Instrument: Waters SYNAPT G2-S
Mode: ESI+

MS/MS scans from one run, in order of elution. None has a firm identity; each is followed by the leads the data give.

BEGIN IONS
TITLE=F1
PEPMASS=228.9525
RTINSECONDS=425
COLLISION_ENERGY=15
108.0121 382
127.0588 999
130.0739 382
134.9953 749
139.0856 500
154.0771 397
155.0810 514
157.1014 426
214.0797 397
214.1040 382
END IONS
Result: Formula: undetermined. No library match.

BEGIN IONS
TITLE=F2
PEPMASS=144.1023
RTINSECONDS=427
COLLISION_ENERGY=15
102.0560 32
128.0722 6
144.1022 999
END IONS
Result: Best ion formula, uncertain: C7H14NO2+. This scan alone may not settle the call. Estimated probability 0.87.
Peak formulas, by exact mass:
  144.1022 = precursor
  102.0560 = C4H8NO2+ (C3H6 lost)

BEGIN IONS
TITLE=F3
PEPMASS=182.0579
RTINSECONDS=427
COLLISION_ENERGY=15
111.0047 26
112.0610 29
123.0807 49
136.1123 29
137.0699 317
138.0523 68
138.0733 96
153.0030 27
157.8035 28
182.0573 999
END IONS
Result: Best ion formula, uncertain: C7H13KNO2+. This ion alone may not settle the call.

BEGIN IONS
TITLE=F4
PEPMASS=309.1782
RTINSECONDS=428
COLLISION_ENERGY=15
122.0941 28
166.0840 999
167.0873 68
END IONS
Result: Best ion formula, uncertain: C14H26N2NaO4+. This ion alone may not settle the call. Estimated probability 0.65.
Peak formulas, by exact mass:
  166.0840 = C7H13NNaO2+ (C7H13NO2 lost)

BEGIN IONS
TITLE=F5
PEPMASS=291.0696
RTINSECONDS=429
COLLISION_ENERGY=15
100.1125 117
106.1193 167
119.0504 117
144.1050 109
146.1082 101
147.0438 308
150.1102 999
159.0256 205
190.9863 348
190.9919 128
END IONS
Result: Composition C10H12N4NaO5+; not identified further. This scan alone may not settle the call. Some main peaks are unassigned, so the spectrum may be mixed.

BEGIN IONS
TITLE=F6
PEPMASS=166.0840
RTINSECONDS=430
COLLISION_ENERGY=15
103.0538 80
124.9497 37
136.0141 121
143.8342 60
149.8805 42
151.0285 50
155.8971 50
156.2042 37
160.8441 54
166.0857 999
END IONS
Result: By mass alone: 103.0538 C8H7+. Formula: undetermined. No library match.

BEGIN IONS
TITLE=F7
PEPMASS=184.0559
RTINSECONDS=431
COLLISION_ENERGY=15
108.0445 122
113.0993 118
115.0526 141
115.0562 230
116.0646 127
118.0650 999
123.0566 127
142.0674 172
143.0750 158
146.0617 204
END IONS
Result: Formula: undetermined. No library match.

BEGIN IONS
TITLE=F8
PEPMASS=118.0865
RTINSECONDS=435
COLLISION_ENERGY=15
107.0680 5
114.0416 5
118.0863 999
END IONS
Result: Composition C5H12NO2+; not identified further. Possibly formed in the source.

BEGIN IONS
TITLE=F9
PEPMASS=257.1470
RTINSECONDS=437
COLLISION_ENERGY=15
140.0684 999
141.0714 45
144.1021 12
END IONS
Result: Best ion formula, uncertain: C10H22N2NaO4+. Estimated probability 0.84.
Peak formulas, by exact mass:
  140.0684 = C5H11NNaO2+ (C5H11NO2 lost)

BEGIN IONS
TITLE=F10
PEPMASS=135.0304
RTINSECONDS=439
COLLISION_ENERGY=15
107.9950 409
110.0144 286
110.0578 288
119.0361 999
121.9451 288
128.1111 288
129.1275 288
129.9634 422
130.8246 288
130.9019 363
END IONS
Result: Best ion formula, uncertain: C5H3N4O+. This ion alone may not settle the call. Some main peaks are unassigned, so the spectrum may be mixed.

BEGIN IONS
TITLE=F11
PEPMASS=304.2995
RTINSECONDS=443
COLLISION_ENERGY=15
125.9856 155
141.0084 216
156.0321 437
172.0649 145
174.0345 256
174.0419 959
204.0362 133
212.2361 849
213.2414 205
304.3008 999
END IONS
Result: Best ion formula, uncertain: C21H38N+. Some main peaks are unassigned, so the spectrum may be mixed.

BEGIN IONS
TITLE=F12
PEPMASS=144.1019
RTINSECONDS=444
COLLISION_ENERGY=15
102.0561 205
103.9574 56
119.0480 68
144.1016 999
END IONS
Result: Best ion formula, uncertain: C7H14NO2+. Estimated probability 0.81.
Peak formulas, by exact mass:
  144.1016 = precursor
  102.0561 = C4H8NO2+ (C3H6 lost)

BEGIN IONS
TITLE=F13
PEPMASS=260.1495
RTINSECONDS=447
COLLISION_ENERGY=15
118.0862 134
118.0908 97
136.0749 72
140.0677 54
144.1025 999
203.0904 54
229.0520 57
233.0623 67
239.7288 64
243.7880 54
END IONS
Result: Best ion formula, uncertain: C12H22NO5+. This scan alone may not settle the call. Estimated probability 0.77.
Peak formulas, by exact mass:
  203.0904 = C9H15O5+ (C3H7N lost)
  144.1025 = C7H14NO2+ (C5H8O3 lost)
  136.0749 = C8H10NO+ (C4H12O4 lost)
  118.0862 = C5H12NO2+ (C7H10O3 lost)

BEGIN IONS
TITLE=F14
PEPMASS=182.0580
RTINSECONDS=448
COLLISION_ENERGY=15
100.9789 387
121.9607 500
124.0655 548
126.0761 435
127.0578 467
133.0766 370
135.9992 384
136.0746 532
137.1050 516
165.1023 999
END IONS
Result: Formula: undetermined. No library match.

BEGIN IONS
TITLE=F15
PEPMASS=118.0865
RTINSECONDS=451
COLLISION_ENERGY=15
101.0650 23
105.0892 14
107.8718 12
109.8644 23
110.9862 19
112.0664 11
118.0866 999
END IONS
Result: Best ion formula, uncertain: C5H12NO2+. This scan alone may not settle the call.

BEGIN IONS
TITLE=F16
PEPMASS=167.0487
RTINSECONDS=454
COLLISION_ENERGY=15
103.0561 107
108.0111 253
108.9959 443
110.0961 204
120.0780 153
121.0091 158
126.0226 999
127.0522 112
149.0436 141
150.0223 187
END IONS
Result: Best ion formula, uncertain: C4H11N2O3S+. The call may need more than this one scan. Estimated probability 0.83.
Peak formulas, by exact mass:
  150.0223 = C4H8NO3S+ (NH3 lost)
  126.0226 = C2H8NO3S+ (C2H3N lost)
  108.9959 = C2H5O3S+ (C2H6N2 lost)
  108.0111 = C2H6NO2S+ (C2H5NO lost)

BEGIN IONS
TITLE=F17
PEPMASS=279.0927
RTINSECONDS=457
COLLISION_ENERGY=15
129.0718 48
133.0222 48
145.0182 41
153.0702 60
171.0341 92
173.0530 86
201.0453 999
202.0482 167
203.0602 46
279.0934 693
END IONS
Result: [M+H]+ of C18H15OP; best candidate, uncertain: Triphenylphosphine oxide, O=P(c1ccccc1)(c1ccccc1)c1ccccc1. Likely class: Benzene and substituted derivatives. This scan alone may not settle the call. Estimated probability 0.70.
Peak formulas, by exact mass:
  279.0934 = precursor
  201.0453 = C12H10OP+ (C6H6 lost)
Structure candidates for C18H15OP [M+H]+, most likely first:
  Triphenylphosphine oxide, O=P(c1ccccc1)(c1ccccc1)c1ccccc1 0.70
  other 0.30

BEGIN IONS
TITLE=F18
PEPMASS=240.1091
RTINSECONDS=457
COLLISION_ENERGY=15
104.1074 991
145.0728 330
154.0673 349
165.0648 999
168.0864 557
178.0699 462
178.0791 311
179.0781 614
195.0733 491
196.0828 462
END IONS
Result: [M+H]+ of C9H13N5O3; best candidate, uncertain: Dihydrobiopterin, CC(O)C(O)C1=Nc2c([nH]c(N)nc2=O)NC1.

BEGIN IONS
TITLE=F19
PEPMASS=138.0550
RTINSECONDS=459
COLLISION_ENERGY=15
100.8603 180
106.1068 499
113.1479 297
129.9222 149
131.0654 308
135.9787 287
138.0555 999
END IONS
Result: Best ion formula, uncertain: C7H8NO2+. This scan alone may not settle the call. Some main peaks are unassigned, so the spectrum may be mixed.

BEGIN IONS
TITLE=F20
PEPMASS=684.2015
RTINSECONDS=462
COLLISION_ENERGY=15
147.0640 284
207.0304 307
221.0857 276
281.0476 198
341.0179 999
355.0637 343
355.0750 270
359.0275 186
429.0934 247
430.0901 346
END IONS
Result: Likely siloxane background ion. Estimated probability 0.95.

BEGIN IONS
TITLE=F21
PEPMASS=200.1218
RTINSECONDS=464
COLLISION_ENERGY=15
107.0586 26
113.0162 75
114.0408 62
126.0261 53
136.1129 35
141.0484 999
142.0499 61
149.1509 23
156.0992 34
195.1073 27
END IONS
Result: Neutral losses: C3H9N to 141.0484. Formula candidates: C9H18N3S+ 0.16. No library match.

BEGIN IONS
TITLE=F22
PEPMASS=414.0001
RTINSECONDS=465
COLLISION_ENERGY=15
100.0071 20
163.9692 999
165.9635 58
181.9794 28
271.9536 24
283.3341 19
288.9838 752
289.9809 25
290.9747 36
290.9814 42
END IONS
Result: Likely inorganic or metal-containing ion. Estimated probability 0.80.

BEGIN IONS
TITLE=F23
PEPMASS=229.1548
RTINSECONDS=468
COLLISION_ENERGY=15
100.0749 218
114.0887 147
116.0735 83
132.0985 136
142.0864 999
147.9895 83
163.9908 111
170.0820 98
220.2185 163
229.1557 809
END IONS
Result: Best ion formula, uncertain: C11H21N2O3+. Estimated probability 0.61.
Peak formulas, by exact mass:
  229.1557 = precursor
  170.0820 = C8H12NO3+ (C3H9N lost)
  142.0864 = C7H12NO2+ (C4H9NO lost)
  100.0749 = C5H10NO+ (C6H11NO2 lost)

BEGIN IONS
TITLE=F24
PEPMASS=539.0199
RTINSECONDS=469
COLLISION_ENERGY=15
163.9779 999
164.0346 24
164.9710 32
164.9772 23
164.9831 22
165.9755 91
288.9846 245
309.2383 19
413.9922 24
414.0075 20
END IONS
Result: Likely inorganic or metal-containing ion. Estimated probability 0.80.

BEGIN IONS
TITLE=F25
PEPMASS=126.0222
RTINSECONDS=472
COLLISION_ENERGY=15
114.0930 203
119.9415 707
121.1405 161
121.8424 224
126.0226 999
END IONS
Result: Composition C2H8NO3S+; not identified further. This scan alone may not settle the call.

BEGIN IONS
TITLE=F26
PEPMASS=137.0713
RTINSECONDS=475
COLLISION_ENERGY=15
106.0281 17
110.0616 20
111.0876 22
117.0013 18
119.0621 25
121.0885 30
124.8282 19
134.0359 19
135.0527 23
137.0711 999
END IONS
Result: Best ion formula, uncertain: C7H9N2O+. This scan alone may not settle the call.

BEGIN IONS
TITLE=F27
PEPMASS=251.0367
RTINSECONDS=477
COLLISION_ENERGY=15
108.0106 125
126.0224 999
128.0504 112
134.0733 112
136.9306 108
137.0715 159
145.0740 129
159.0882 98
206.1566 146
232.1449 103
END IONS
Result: [2M+H]+ of C2H7NO3S; best candidate, uncertain: Taurine, NCCS(=O)(=O)O. This ion alone may not settle the call. Estimated probability 0.54.
Peak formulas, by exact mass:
  126.0224 = C2H8NO3S+ (C2H7NO3S lost)
  108.0106 = C2H6NO2S+ (C2H9NO4S lost)

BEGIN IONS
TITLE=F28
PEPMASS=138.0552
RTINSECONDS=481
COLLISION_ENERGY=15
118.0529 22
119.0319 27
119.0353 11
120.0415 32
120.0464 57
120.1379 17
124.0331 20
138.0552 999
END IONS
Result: Composition C7H8NO2+; not identified further. This scan alone may not settle the call.

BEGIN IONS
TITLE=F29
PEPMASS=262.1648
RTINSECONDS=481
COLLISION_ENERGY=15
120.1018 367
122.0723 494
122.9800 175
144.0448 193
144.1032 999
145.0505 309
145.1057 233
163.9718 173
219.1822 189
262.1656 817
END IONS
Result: Formula candidates: C12H24NO5+ 0.56. If C12H24NO5+: fragments: 145.0505 C6H9O4+, 144.1032 C7H14NO2+, 120.1018 C5H14NO2+. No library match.

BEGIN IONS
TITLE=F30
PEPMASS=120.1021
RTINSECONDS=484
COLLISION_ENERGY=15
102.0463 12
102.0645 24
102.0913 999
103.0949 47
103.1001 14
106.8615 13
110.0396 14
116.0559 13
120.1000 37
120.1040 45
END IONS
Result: Best ion formula, uncertain: C5H14NO2+. Estimated probability 0.89.
Peak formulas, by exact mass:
  102.0913 = C5H12NO+ (H2O lost)
